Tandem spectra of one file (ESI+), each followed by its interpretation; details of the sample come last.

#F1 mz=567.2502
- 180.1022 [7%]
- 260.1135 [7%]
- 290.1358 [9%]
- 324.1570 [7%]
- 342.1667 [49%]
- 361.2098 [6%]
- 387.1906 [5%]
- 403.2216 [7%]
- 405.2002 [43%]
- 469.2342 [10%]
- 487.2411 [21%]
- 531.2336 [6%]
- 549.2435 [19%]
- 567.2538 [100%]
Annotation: Precursor loses H2O to 549.2435, C6H10O5 to 405.2002. Candidate ion formulas, none certain: C22H39N4O13+ (95% of fragment height). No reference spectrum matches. Eluted at 2.3 min.

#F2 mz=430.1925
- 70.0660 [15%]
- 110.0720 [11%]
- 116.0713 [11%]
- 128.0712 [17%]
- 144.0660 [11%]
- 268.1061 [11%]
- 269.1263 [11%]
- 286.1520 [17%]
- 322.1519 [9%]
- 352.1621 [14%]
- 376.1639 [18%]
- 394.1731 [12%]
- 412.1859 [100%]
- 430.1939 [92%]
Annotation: Tentative composition C17H28N5O8+. Eluted at 2.3 min.
Fragment ions: 70.0660 = C4H8N+ | 110.0720 = C5H8N3+ | 116.0713 = C5H10NO2+ | 128.0712 = C6H10NO2+ | 144.0660 = C6H10NO3+ | 268.1061 = C10H14N5O4+ | 269.1263 = C11H17N4O4+ | 352.1621 = C15H22N5O5+ loss of C2H6O3 | 376.1639 = C17H22N5O5+ loss of 3 H2O | 394.1731 = C17H24N5O6+ loss of 2 H2O | 412.1859 = C17H26N5O7+ loss of H2O | 430.1939 = precursor

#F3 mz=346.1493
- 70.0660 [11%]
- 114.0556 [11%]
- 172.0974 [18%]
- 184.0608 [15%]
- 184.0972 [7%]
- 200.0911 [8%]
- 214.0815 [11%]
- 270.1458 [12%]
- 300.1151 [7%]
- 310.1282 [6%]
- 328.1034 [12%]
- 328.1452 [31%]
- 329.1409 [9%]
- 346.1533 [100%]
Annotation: Tentative composition C15H24NO8+. Eluted at 2.3 min.

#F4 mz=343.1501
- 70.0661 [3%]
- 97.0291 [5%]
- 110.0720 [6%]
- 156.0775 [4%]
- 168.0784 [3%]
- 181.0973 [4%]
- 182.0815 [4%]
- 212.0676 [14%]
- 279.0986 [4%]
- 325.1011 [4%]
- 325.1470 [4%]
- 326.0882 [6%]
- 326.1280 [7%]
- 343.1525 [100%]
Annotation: Precursor loses C6H10O5 to 181.0973. Low-mass fragments fit 156.0775 C6H10N3O2+, 110.0720 C5H8N3+, 97.0291 C5H5O2+, 70.0661 C4H8N+. No confident formula. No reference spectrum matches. Eluted at 2.3 min.

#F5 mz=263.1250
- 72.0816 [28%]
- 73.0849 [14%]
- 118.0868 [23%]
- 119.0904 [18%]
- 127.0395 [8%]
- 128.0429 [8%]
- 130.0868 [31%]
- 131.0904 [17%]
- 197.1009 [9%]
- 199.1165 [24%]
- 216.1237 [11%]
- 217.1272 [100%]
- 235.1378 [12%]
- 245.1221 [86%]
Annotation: Low-mass fragments fit 130.0868 C6H12NO2+, 127.0395 C6H7O3+, 118.0868 C5H12NO2+, 72.0816 C4H10N+. No confident formula. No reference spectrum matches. Eluted at 2.4 min.

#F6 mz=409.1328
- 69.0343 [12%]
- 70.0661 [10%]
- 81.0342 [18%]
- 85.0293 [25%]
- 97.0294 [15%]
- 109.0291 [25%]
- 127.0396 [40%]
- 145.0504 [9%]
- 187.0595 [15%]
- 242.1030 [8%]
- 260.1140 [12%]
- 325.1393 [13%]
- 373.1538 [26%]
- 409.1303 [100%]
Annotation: Low-mass fragments fit 145.0504 C6H9O4+, 127.0396 C6H7O3+, 109.0291 C6H5O2+, 97.0294 C5H5O2+, 85.0293 C4H5O2+, 81.0342 C5H5O+, 70.0661 C4H8N+, 69.0343 C4H5O+. No confident formula. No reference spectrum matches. Eluted at 2.4 min.

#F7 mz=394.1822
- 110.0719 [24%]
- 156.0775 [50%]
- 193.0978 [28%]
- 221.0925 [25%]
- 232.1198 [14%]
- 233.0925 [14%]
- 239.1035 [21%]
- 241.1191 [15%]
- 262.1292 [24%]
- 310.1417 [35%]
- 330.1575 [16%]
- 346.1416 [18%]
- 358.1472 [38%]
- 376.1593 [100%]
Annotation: Low-mass fragments fit 156.0775 C6H10N3O2+, 110.0719 C5H8N3+. No confident formula. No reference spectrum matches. Eluted at 2.4 min.

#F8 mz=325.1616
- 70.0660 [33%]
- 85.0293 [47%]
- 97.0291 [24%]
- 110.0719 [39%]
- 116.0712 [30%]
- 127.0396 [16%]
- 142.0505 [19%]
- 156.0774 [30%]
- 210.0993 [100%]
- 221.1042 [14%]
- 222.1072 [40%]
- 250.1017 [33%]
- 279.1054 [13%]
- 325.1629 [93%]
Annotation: Low-mass fragments fit 156.0774 C6H10N3O2+, 127.0396 C6H7O3+, 116.0712 C5H10NO2+, 110.0719 C5H8N3+, 97.0291 C5H5O2+, 85.0293 C4H5O2+, 70.0660 C4H8N+. No confident formula. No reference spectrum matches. Eluted at 2.4 min.

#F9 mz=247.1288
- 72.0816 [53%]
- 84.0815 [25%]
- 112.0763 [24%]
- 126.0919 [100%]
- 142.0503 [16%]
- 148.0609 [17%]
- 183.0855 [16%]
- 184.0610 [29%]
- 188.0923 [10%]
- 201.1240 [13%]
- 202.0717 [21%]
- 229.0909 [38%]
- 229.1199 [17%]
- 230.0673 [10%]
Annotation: Ion C10H19N2O5+, likely [M+H]+ of C10H18N2O5; structure open. Eluted at 2.4 min.
Fragment ions: 72.0816 = C4H10N+ | 84.0815 = C5H10N+ | 112.0763 = C6H10NO+ | 126.0919 = C7H12NO+ | 142.0503 = C6H8NO3+ | 148.0609 = C5H10NO4+ loss of C5H9NO | 184.0610 = C8H10NO4+ loss of C2H9NO | 188.0923 = C8H14NO4+ loss of C2H5NO | 201.1240 = C9H17N2O3+ loss of CH2O2 | 202.0717 = C8H12NO5+ loss of C2H7N | 229.1199 = C10H17N2O4+ loss of H2O

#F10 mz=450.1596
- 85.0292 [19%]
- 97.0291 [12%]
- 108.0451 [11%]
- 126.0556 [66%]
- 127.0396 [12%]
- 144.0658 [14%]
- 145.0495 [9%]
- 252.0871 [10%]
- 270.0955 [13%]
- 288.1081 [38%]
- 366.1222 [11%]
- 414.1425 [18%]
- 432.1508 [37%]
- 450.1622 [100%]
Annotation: Tentative composition C18H28NO12+. This ion alone may not settle the call. Eluted at 2.4 min.
Fragment ions: 85.0292 = C4H5O2+ | 97.0291 = C5H5O2+ | 108.0451 = C6H6NO+ | 126.0556 = C6H8NO2+ | 127.0396 = C6H7O3+ | 144.0658 = C6H10NO3+ | 145.0495 = C6H9O4+ | 252.0871 = C12H14NO5+ | 288.1081 = C12H18NO7+ | 414.1425 = C18H24NO10+ loss of 2 H2O | 432.1508 = C18H26NO11+ loss of H2O | 450.1622 = precursor

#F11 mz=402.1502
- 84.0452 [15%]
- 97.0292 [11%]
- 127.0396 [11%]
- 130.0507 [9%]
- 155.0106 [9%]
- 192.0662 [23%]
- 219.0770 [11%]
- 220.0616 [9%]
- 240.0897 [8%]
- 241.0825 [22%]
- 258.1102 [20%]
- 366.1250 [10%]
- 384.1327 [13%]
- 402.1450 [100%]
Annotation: Candidate ion formulas, none certain: C16H24N3O9+ (85% of fragment height). Under C16H24N3O9+: main product ions: 258.1102 C10H16N3O5+, 241.0825 C10H13N2O5+, 220.0616 C11H10NO4+, 219.0770 C11H11N2O3+, 192.0662 C10H10NO3+, 130.0507 C5H8NO3+, 127.0396 C6H7O3+, 97.0292 C5H5O2+, 84.0452 C4H6NO+. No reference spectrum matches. Eluted at 2.4 min.

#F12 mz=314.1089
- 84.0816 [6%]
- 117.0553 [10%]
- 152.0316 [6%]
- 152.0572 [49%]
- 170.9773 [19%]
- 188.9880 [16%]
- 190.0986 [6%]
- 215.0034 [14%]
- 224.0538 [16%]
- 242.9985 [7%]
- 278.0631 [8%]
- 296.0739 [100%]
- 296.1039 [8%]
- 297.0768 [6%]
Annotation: Precursor loses C6H10O5 to 152.0572. Low-mass fragments fit 117.0553 C5H9O3+, 84.0816 C5H10N+. No confident formula. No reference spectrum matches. Eluted at 2.4 min.

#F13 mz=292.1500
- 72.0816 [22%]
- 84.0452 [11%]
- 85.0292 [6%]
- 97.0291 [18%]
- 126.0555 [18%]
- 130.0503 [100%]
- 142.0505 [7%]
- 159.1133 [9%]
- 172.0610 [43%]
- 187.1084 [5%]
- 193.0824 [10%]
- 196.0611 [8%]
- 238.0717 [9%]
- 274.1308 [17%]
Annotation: Tentative composition C11H22N3O6+. This ion alone may not settle the call. Eluted at 2.4 min.
Fragment ions: 72.0816 = C4H10N+ | 84.0452 = C4H6NO+ | 85.0292 = C4H5O2+ | 97.0291 = C5H5O2+ | 126.0555 = C6H8NO2+ | 130.0503 = C5H8NO3+ | 142.0505 = C6H8NO3+ | 159.1133 = C7H15N2O2+ | 172.0610 = C7H10NO4+ | 187.1084 = C8H15N2O3+ | 193.0824 = C6H13N2O5+ loss of C5H9NO | 196.0611 = C9H10NO4+ loss of C2H12N2O2

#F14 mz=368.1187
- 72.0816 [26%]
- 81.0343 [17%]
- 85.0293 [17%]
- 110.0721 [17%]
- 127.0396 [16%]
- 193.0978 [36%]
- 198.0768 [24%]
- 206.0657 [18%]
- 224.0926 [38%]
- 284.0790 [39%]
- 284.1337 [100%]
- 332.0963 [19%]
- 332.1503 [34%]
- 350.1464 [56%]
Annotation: Low-mass fragments fit 127.0396 C6H7O3+, 110.0721 C5H8N3+, 85.0293 C4H5O2+, 81.0343 C5H5O+, 72.0816 C4H10N+. No confident formula. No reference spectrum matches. Eluted at 2.4 min.

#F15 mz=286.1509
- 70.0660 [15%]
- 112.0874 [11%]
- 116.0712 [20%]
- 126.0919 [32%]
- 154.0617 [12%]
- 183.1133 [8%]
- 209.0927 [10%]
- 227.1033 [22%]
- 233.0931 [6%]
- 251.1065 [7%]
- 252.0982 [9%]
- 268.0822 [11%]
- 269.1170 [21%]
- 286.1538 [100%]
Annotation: Tentative composition C11H20N5O4+. Eluted at 2.4 min.
Fragment ions: 70.0660 = C4H8N+ | 112.0874 = C5H10N3+ | 116.0712 = C5H10NO2+ | 126.0919 = C7H12NO+ | 154.0617 = C6H8N3O2+ | 183.1133 = C9H15N2O2+ | 209.0927 = C10H13N2O3+ loss of CH7N3O | 227.1033 = C10H15N2O4+ loss of CH5N3 | 286.1538 = precursor

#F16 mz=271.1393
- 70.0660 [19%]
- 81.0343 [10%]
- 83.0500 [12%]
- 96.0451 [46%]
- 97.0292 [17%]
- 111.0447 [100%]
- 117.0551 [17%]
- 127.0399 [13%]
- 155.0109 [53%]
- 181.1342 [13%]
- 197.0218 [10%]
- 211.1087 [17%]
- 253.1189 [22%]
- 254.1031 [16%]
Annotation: Low-mass fragments fit 96.0451 C5H6NO+, 70.0660 C4H8N+. No confident formula. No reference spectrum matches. Eluted at 2.4 min.

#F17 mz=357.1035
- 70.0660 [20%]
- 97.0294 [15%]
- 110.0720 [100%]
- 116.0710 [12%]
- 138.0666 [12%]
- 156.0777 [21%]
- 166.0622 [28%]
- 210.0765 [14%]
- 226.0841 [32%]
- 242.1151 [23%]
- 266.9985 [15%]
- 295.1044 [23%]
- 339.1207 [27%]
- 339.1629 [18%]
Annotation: Low-mass fragments fit 156.0777 C6H10N3O2+, 138.0666 C6H8N3O+, 116.0710 C5H10NO2+, 110.0720 C5H8N3+, 97.0294 C5H5O2+, 70.0660 C4H8N+. Candidate ion formulas, none certain: C13H17N4O8+ (77% of fragment height). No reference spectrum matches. Eluted at 2.4 min.

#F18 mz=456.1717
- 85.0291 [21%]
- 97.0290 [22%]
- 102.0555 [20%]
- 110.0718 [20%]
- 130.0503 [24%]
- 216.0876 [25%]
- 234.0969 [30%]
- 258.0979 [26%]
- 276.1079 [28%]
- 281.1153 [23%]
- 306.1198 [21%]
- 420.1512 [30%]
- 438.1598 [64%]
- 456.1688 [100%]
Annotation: Low-mass fragments fit 130.0503 C5H8NO3+, 110.0718 C5H8N3+, 102.0555 C4H8NO2+, 97.0290 C5H5O2+, 85.0291 C4H5O2+. No confident formula. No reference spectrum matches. Eluted at 2.4 min.

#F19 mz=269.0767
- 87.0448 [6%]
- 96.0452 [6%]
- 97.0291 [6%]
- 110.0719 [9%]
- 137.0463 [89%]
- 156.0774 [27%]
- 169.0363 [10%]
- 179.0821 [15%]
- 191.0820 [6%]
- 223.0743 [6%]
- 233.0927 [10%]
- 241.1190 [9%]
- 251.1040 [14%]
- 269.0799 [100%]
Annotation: Low-mass fragments fit 137.0463 C5H5N4O+, 110.0719 C5H8N3+, 97.0291 C5H5O2+, 96.0452 C5H6NO+, 87.0448 C4H7O2+. No confident formula. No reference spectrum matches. Eluted at 2.4 min.

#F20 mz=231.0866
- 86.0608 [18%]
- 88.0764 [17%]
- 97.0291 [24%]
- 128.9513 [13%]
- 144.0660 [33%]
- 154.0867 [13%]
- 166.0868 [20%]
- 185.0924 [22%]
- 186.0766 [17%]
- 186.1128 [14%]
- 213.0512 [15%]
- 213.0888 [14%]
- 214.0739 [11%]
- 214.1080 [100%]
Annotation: Low-mass fragments fit 154.0867 C8H12NO2+, 97.0291 C5H5O2+, 88.0764 C4H10NO+, 86.0608 C4H8NO+. No confident formula. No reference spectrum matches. Eluted at 2.4 min.

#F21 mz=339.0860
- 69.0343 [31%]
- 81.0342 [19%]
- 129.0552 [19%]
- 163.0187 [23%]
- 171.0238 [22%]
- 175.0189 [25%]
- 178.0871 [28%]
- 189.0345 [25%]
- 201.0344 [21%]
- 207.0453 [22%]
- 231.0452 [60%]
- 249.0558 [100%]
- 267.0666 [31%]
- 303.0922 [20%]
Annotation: Precursor loses C5H8O4 to 207.0453. Candidate ion formulas, none certain: C19H15O6+ (82% of fragment height). If right, neutral C19H14O6, [M+H]+. Under C19H15O6+: assigned ions: 267.0666 C16H11O4+, 249.0558 C16H9O3+, 81.0342 C5H5O+, 69.0343 C4H5O+. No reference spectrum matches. Eluted at 2.4 min.

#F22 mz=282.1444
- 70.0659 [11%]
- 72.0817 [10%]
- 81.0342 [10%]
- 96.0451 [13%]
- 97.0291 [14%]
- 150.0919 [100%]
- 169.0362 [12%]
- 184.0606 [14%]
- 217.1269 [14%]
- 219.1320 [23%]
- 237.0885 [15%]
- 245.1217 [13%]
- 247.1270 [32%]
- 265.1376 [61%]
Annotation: Precursor loses C2H7N to 237.0885. Low-mass fragments fit 150.0919 C9H12NO+, 97.0291 C5H5O2+, 96.0451 C5H6NO+, 81.0342 C5H5O+, 72.0817 C4H10N+, 70.0659 C4H8N+. No confident formula. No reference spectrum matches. Eluted at 2.4 min.

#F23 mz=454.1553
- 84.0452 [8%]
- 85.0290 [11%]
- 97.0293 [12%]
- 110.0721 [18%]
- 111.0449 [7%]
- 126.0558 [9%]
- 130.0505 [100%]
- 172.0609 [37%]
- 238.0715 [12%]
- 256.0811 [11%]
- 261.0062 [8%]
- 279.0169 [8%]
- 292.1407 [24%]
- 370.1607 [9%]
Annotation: Ion C17H28NO13+, likely [M+H]+ of C17H27NO13; structure open. Eluted at 2.4 min.
Fragment ions: 84.0452 = C4H6NO+ | 85.0290 = C4H5O2+ | 97.0293 = C5H5O2+ | 111.0449 = C6H7O2+ | 126.0558 = C6H8NO2+ | 130.0505 = C5H8NO3+ | 172.0609 = C7H10NO4+ | 238.0715 = C11H12NO5+ | 292.1407 = C12H22NO7+

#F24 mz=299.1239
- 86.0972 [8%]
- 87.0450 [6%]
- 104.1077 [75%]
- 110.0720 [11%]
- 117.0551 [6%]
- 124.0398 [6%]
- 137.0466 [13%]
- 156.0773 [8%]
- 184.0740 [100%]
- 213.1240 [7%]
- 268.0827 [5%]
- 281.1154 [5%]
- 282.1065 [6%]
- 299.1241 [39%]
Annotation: Candidate ion formulas, none certain: C13H19N2O6+ (74% of fragment height). If right, neutral C13H18N2O6, [M+H]+. Under C13H19N2O6+: main product ions: 281.1154 C13H17N2O5+, 268.0827 C12H14NO6+, 213.1240 C10H17N2O3+, 124.0398 C6H6NO2+, 117.0551 C5H9O3+, 104.1077 C5H14NO+, 87.0450 C4H7O2+, 86.0972 C5H12N+. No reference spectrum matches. Eluted at 2.4 min.

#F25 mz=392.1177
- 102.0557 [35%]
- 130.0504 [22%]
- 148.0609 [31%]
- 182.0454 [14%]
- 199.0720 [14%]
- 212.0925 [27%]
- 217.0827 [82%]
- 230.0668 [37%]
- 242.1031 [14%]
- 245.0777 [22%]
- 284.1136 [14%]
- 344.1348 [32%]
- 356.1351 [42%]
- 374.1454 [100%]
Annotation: Precursor loses C6H10O5 to 230.0668. Low-mass fragments fit 130.0504 C5H8NO3+, 102.0557 C4H8NO2+. No confident formula. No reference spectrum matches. Eluted at 2.4 min.

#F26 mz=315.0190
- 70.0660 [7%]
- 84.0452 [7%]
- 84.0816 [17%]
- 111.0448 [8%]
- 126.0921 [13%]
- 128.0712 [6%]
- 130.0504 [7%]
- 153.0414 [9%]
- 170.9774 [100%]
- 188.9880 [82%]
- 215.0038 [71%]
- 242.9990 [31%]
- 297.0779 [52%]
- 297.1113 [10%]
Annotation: Low-mass fragments fit 111.0448 C6H7O2+, 84.0816 C5H10N+, 84.0452 C4H6NO+, 70.0660 C4H8N+. No confident formula. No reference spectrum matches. Eluted at 2.4 min.

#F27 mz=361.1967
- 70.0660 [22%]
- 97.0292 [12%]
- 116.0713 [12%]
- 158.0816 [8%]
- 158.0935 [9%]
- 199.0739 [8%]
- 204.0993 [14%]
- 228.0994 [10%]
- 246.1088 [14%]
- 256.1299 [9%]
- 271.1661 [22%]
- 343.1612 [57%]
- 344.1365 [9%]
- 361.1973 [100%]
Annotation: Low-mass fragments fit 158.0935 C6H12N3O2+, 158.0816 C7H12NO3+, 116.0713 C5H10NO2+, 97.0292 C5H5O2+, 70.0660 C4H8N+. No confident formula. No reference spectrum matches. Eluted at 2.4 min.

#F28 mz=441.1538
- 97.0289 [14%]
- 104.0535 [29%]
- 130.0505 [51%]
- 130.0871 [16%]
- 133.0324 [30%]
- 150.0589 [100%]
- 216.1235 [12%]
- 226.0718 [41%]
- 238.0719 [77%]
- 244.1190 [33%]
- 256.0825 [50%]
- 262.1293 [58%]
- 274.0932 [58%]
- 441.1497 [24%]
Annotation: Low-mass fragments fit 130.0871 C6H12NO2+, 130.0505 C5H8NO3+, 97.0289 C5H5O2+. Candidate ion formulas, none certain: C16H29N2O10S+ (100% of fragment height). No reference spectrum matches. Eluted at 2.4 min.

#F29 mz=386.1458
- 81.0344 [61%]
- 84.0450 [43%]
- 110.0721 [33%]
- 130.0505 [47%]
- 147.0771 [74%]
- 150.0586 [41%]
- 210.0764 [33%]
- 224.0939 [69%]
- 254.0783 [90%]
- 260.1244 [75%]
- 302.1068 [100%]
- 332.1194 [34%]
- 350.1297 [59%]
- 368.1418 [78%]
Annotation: Precursor loses C6H10O5 to 224.0939. Low-mass fragments fit 147.0771 C5H11N2O3+, 130.0505 C5H8NO3+, 110.0721 C5H8N3+, 84.0450 C4H6NO+, 81.0344 C5H5O+. No confident formula. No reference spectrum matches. Eluted at 2.4 min.

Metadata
Source given for the study: cereal vinegar sediment (food)
Mass spectrometer: Q Exactive HF-X
Preparation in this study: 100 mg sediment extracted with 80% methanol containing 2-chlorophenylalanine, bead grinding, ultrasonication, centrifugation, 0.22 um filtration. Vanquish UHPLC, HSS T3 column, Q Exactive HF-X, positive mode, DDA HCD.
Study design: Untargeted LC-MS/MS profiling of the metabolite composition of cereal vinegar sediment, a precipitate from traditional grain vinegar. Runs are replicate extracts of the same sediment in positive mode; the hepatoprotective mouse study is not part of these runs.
Method: positive mode, HSS T3, Q Exactive HF-X
Material: cereal vinegar sediment
Extract: 80% methanol
Title: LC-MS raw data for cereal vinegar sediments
